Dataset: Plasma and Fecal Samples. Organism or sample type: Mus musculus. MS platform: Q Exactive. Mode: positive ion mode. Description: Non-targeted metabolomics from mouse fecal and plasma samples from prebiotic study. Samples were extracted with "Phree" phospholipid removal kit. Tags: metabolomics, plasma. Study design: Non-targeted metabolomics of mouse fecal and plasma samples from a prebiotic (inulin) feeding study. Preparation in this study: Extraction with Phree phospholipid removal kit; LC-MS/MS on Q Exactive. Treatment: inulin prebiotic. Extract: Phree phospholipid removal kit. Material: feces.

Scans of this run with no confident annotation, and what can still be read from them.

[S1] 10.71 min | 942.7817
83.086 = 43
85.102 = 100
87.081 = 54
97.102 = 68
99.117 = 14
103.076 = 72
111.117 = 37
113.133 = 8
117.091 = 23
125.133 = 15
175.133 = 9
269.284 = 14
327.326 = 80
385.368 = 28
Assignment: Tentative composition C51H108NO13+.
Peaks: 83.086: C6H11+; 85.102: C6H13+; 87.081: C5H11O+; 97.102: C7H13+; 99.117: C7H15+; 103.076: C5H11O2+; 111.117: C8H15+; 113.133: C8H17+; 117.091: C6H13O2+; 125.133: C9H17+; 175.133: C9H19O3+; 269.284: C18H37O+; 327.326: C21H43O2+; 385.368: C24H49O3+

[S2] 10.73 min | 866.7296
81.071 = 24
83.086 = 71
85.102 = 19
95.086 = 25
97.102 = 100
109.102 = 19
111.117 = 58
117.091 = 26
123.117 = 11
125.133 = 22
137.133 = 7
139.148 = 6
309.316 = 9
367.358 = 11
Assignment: By mass alone: 139.148 C10H19+, 137.133 C10H17+, 125.133 C9H17+, 123.117 C9H15+, 117.091 C6H13O2+, 111.117 C8H15+, 109.102 C8H13+, 97.102 C7H13+, 95.086 C7H11+, 85.102 C6H13+, 83.086 C6H11+, 81.071 C6H9+.

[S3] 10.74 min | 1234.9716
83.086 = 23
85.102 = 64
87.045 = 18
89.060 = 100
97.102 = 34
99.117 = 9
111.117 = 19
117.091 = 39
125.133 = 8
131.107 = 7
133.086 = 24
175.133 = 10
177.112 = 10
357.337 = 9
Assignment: By mass alone: 133.086 C6H13O3+, 131.107 C7H15O2+, 125.133 C9H17+, 117.091 C6H13O2+, 111.117 C8H15+, 99.117 C7H15+, 97.102 C7H13+, 89.060 C4H9O2+, 87.045 C4H7O2+, 85.102 C6H13+, 83.086 C6H11+. Commonly read as 133.086 (polyethylene glycol unit), 89.060 (polyethylene glycol unit), though other structures fit.

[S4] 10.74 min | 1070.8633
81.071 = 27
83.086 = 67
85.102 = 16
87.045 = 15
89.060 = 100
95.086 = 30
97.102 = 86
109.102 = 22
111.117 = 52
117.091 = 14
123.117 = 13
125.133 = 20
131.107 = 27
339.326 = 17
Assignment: By mass alone: 131.107 C7H15O2+, 125.133 C9H17+, 123.117 C9H15+, 117.091 C6H13O2+, 111.117 C8H15+, 109.102 C8H13+, 97.102 C7H13+, 95.086 C7H11+, 89.060 C4H9O2+, 87.045 C4H7O2+, 85.102 C6H13+, 83.086 C6H11+, 81.071 C6H9+. Commonly read as 89.060 (polyethylene glycol unit), though other structures fit.

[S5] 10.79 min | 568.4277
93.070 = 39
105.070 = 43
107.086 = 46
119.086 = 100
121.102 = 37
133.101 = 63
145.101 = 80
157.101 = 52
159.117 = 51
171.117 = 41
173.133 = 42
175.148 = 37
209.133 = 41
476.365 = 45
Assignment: By mass alone: 173.133 C13H17+, 171.117 C13H15+, 159.117 C12H15+, 157.101 C12H13+, 145.101 C11H13+, 133.101 C10H13+, 121.102 C9H13+, 119.086 C9H11+, 107.086 C8H11+, 105.070 C8H9+, 93.070 C7H9+. Formula candidates: C36H59NO2P+ (100% of fragment height).

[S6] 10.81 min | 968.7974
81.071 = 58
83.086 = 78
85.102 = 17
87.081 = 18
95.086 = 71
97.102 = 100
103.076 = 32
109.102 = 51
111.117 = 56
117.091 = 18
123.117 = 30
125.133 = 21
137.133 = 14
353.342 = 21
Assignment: By mass alone: 137.133 C10H17+, 125.133 C9H17+, 123.117 C9H15+, 117.091 C6H13O2+, 111.117 C8H15+, 109.102 C8H13+, 103.076 C5H11O2+, 97.102 C7H13+, 95.086 C7H11+, 87.081 C5H11O+, 85.102 C6H13+, 83.086 C6H11+, 81.071 C6H9+.

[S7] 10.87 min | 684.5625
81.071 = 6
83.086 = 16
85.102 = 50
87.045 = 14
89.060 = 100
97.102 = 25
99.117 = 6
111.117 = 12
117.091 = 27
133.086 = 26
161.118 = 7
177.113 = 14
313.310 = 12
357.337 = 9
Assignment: [M+NH4]+ of C36H74O10; a weak lead is CCCCCCCCCCCCCCCCCCOCCOCCOCCOCCOCCOCCOCCOCCOCCO or something close to it. Likely class: Organooxygen compounds.
Peaks: 81.071: C6H9+; 83.086: C6H11+; 85.102: C6H13+; 87.045: C4H7O2+; 97.102: C7H13+; 99.117: C7H15+; 111.117: C8H15+; 117.091: C6H13O2+; 161.118: C8H17O3+; 313.310: C20H41O2+; 357.337: C22H45O3+

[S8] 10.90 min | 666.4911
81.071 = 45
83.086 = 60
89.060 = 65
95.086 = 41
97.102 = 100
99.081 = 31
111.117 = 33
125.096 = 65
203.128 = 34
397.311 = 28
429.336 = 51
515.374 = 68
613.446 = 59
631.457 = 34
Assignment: Neutral losses: H2O + NH3 to 631.457. By mass alone: 125.096 C8H13O+, 111.117 C8H15+, 99.081 C6H11O+, 97.102 C7H13+, 95.086 C7H11+, 89.060 C4H9O2+, 83.086 C6H11+, 81.071 C6H9+. Commonly read as 89.060 (polyethylene glycol unit), though other structures fit.

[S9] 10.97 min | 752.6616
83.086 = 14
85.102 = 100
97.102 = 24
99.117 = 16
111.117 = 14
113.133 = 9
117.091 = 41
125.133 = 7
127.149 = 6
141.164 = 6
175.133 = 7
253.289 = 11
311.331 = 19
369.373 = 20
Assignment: C42H90NO9+; most likely C42H86O9 as [M+NH4]+. No structure assigned. Likely class: Organooxygen compounds.
Candidates for C42H86O9 [M+NH4]+, with the chance of each: 0.20 CCCCCCCCCCCCCCCCCCOCC(C)OCC(C)OCC(C)OCC(C)OCC(C)OCC(C)OCC(C)OCC(C)O (in silico); 0.80 none of these
Peaks: 83.086: C6H11+; 85.102: C6H13+; 97.102: C7H13+; 99.117: C7H15+; 111.117: C8H15+; 113.133: C8H17+; 117.091: C6H13O2+; 125.133: C9H17+; 127.149: C9H19+; 141.164: C10H21+; 175.133: C9H19O3+; 253.289: C18H37+; 311.331: C21H43O+; 369.373: C24H49O2+

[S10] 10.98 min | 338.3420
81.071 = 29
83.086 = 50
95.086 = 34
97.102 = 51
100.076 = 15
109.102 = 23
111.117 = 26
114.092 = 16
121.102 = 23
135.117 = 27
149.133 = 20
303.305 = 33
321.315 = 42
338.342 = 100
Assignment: C22H44NO+; most likely C22H43NO as [M+H]+. No structure assigned. Likely class: Fatty Acyls.
Peaks: 81.071: C6H9+; 83.086: C6H11+; 95.086: C7H11+; 97.102: C7H13+; 100.076: C5H10NO+; 109.102: C8H13+; 111.117: C8H15+; 114.092: C6H12NO+; 121.102: C9H13+; 135.117: C10H15+; 149.133: C11H17+; 303.305: C22H39+ loss of H2O + NH3; 321.315: C22H41O+ loss of NH3; 338.342: precursor

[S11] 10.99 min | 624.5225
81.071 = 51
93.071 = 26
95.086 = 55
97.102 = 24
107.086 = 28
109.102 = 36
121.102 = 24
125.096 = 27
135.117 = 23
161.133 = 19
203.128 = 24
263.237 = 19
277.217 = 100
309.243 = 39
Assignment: C37H70NO6+; most likely C37H66O6 as [M+NH4]+. No structure assigned.
Peaks: 81.071: C6H9+; 93.071: C7H9+; 95.086: C7H11+; 97.102: C7H13+; 107.086: C8H11+; 109.102: C8H13+; 121.102: C9H13+; 125.096: C8H13O+; 135.117: C10H15+; 161.133: C12H17+; 203.128: C10H19O4+; 263.237: C18H31O+; 277.217: C18H29O2+; 309.243: C19H33O3+

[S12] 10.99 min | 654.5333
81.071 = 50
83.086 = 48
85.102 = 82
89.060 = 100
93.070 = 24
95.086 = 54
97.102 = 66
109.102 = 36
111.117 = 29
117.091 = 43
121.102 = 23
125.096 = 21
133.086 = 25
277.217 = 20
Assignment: Tentative composition C38H72NO7+. A better scan would help confirm this.
Peaks: 81.071: C6H9+; 83.086: C6H11+; 85.102: C6H13+; 93.070: C7H9+; 95.086: C7H11+; 97.102: C7H13+; 109.102: C8H13+; 111.117: C8H15+; 117.091: C6H13O2+; 121.102: C9H13+; 125.096: C8H13O+; 277.217: C18H29O2+

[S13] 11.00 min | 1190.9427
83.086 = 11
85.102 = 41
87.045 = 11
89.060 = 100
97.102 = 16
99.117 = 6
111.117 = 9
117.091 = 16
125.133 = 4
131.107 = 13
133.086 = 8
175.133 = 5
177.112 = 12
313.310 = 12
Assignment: By mass alone: 133.086 C6H13O3+, 131.107 C7H15O2+, 117.091 C6H13O2+, 111.117 C8H15+, 99.117 C7H15+, 97.102 C7H13+, 89.060 C4H9O2+, 87.045 C4H7O2+, 85.102 C6H13+, 83.086 C6H11+. Commonly read as 89.060 (polyethylene glycol unit), though other structures fit.

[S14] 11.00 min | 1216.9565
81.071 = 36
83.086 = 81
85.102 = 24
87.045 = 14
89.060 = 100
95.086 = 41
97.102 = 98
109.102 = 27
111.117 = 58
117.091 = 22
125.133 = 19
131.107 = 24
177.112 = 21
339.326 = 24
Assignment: By mass alone: 131.107 C7H15O2+, 125.133 C9H17+, 117.091 C6H13O2+, 111.117 C8H15+, 109.102 C8H13+, 97.102 C7H13+, 95.086 C7H11+, 89.060 C4H9O2+, 87.045 C4H7O2+, 85.102 C6H13+, 83.086 C6H11+, 81.071 C6H9+. Commonly read as 89.060 (polyethylene glycol unit), though other structures fit.

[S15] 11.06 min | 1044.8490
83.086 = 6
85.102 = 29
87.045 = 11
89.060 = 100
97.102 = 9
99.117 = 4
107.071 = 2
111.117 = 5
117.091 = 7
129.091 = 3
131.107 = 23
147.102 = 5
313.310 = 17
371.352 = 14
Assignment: Tentative composition C56H118NO15+.
Peaks: 83.086: C6H11+; 85.102: C6H13+; 87.045: C4H7O2+; 97.102: C7H13+; 111.117: C8H15+; 117.091: C6H13O2+; 131.107: C7H15O2+; 147.102: C7H15O3+; 313.310: C20H41O2+; 371.352: C23H47O3+

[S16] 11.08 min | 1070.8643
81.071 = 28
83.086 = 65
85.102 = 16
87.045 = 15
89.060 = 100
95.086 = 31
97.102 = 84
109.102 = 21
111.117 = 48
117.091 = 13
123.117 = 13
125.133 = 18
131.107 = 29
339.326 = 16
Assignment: By mass alone: 131.107 C7H15O2+, 125.133 C9H17+, 123.117 C9H15+, 117.091 C6H13O2+, 111.117 C8H15+, 109.102 C8H13+, 97.102 C7H13+, 95.086 C7H11+, 89.060 C4H9O2+, 87.045 C4H7O2+, 85.102 C6H13+, 83.086 C6H11+, 81.071 C6H9+. Commonly read as 89.060 (polyethylene glycol unit), though other structures fit.

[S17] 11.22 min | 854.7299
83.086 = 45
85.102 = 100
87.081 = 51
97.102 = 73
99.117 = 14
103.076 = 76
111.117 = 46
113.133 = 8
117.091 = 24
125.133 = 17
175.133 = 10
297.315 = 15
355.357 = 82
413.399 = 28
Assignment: Tentative composition C47H100NO11+.
Peaks: 83.086: C6H11+; 85.102: C6H13+; 87.081: C5H11O+; 97.102: C7H13+; 99.117: C7H15+; 103.076: C5H11O2+; 111.117: C8H15+; 113.133: C8H17+; 117.091: C6H13O2+; 125.133: C9H17+; 175.133: C9H19O3+; 297.315: C20H41O+; 355.357: C23H47O2+; 413.399: C26H53O3+

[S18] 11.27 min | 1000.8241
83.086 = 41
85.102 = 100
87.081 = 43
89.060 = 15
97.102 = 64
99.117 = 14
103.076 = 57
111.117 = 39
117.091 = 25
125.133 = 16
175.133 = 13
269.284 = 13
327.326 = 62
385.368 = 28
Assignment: By mass alone: 125.133 C9H17+, 117.091 C6H13O2+, 111.117 C8H15+, 103.076 C5H11O2+, 99.117 C7H15+, 97.102 C7H13+, 89.060 C4H9O2+, 87.081 C5H11O+, 85.102 C6H13+, 83.086 C6H11+.

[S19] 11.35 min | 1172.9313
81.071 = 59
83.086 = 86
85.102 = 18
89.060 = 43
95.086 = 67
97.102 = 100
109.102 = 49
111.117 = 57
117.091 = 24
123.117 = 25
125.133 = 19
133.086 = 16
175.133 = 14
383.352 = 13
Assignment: By mass alone: 133.086 C6H13O3+, 125.133 C9H17+, 123.117 C9H15+, 117.091 C6H13O2+, 111.117 C8H15+, 109.102 C8H13+, 97.102 C7H13+, 95.086 C7H11+, 89.060 C4H9O2+, 85.102 C6H13+, 83.086 C6H11+, 81.071 C6H9+. Commonly read as 133.086 (polyethylene glycol unit), 89.060 (polyethylene glycol unit), though other structures fit.

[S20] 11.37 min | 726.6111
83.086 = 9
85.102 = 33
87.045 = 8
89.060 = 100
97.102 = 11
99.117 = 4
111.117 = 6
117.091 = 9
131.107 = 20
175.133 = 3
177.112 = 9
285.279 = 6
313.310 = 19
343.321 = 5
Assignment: By mass alone: 131.107 C7H15O2+, 117.091 C6H13O2+, 111.117 C8H15+, 97.102 C7H13+, 89.060 C4H9O2+, 87.045 C4H7O2+, 85.102 C6H13+, 83.086 C6H11+. Commonly read as 89.060 (polyethylene glycol unit), though other structures fit.

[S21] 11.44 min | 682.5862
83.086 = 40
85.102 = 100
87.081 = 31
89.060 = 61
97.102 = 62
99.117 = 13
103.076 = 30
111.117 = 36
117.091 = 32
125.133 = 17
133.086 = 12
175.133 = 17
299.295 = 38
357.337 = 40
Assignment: Tentative composition C37H80NO9+.
Peaks: 83.086: C6H11+; 85.102: C6H13+; 87.081: C5H11O+; 97.102: C7H13+; 99.117: C7H15+; 103.076: C5H11O2+; 111.117: C8H15+; 117.091: C6H13O2+; 125.133: C9H17+; 175.133: C9H19O3+; 299.295: C19H39O2+; 357.337: C22H45O3+

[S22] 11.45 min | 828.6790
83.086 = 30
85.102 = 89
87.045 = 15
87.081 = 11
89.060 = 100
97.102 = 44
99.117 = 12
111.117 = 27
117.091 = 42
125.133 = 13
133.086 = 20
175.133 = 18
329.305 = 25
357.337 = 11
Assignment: C44H94NO12+; most likely C44H90O12 as [M+NH4]+. No structure assigned.
Peaks: 83.086: C6H11+; 85.102: C6H13+; 87.045: C4H7O2+; 87.081: C5H11O+; 97.102: C7H13+; 99.117: C7H15+; 111.117: C8H15+; 117.091: C6H13O2+; 125.133: C9H17+; 175.133: C9H19O3+; 329.305: C20H41O3+; 357.337: C22H45O3+

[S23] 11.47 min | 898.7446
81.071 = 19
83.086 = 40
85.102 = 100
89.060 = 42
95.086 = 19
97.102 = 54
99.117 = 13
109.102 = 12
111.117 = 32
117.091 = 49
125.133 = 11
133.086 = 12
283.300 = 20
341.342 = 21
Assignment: By mass alone: 133.086 C6H13O3+, 125.133 C9H17+, 117.091 C6H13O2+, 111.117 C8H15+, 109.102 C8H13+, 99.117 C7H15+, 97.102 C7H13+, 95.086 C7H11+, 89.060 C4H9O2+, 85.102 C6H13+, 83.086 C6H11+, 81.071 C6H9+. Commonly read as 89.060 (polyethylene glycol unit), though other structures fit.

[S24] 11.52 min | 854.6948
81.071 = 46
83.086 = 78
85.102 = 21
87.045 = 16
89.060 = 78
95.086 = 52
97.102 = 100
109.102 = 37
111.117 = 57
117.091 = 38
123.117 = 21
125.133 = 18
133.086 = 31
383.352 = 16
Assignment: Tentative composition C46H96NO12+. This ion alone may not settle the call.
Peaks: 81.071: C6H9+; 83.086: C6H11+; 85.102: C6H13+; 87.045: C4H7O2+; 95.086: C7H11+; 97.102: C7H13+; 109.102: C8H13+; 111.117: C8H15+; 117.091: C6H13O2+; 123.117: C9H15+; 125.133: C9H17+; 383.352: C24H47O3+

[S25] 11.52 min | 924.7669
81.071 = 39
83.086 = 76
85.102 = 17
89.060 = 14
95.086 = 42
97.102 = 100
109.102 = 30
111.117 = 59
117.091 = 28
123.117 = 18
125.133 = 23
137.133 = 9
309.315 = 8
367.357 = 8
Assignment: By mass alone: 137.133 C10H17+, 125.133 C9H17+, 123.117 C9H15+, 117.091 C6H13O2+, 111.117 C8H15+, 109.102 C8H13+, 97.102 C7H13+, 95.086 C7H11+, 89.060 C4H9O2+, 85.102 C6H13+, 83.086 C6H11+, 81.071 C6H9+.

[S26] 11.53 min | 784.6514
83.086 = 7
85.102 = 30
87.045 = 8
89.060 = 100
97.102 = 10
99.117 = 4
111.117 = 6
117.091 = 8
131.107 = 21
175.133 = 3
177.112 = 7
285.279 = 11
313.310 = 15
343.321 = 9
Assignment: Tentative composition C42H90NO11+.
Peaks: 83.086: C6H11+; 85.102: C6H13+; 87.045: C4H7O2+; 97.102: C7H13+; 111.117: C8H15+; 117.091: C6H13O2+; 131.107: C7H15O2+; 285.279: C18H37O2+; 313.310: C20H41O2+; 343.321: C21H43O3+

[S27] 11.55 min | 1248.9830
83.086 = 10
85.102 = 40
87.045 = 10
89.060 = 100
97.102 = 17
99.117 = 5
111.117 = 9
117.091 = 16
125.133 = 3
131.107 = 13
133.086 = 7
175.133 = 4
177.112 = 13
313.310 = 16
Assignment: By mass alone: 133.086 C6H13O3+, 131.107 C7H15O2+, 117.091 C6H13O2+, 111.117 C8H15+, 99.117 C7H15+, 97.102 C7H13+, 89.060 C4H9O2+, 87.045 C4H7O2+, 85.102 C6H13+, 83.086 C6H11+. Commonly read as 89.060 (polyethylene glycol unit), though other structures fit.

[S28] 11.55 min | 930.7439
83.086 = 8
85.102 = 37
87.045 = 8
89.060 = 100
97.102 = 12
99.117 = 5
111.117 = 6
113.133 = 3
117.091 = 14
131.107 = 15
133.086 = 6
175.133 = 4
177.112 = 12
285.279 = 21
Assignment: Tentative composition C49H104NO14+.
Peaks: 83.086: C6H11+; 85.102: C6H13+; 87.045: C4H7O2+; 97.102: C7H13+; 99.117: C7H15+; 111.117: C8H15+; 117.091: C6H13O2+; 131.107: C7H15O2+; 175.133: C9H19O3+; 285.279: C18H37O2+

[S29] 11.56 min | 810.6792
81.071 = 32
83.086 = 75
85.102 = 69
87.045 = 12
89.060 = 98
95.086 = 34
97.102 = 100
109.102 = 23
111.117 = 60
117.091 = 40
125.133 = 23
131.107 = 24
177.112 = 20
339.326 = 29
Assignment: By mass alone: 131.107 C7H15O2+, 125.133 C9H17+, 117.091 C6H13O2+, 111.117 C8H15+, 109.102 C8H13+, 97.102 C7H13+, 95.086 C7H11+, 89.060 C4H9O2+, 87.045 C4H7O2+, 85.102 C6H13+, 83.086 C6H11+, 81.071 C6H9+. Commonly read as 89.060 (polyethylene glycol unit), though other structures fit.
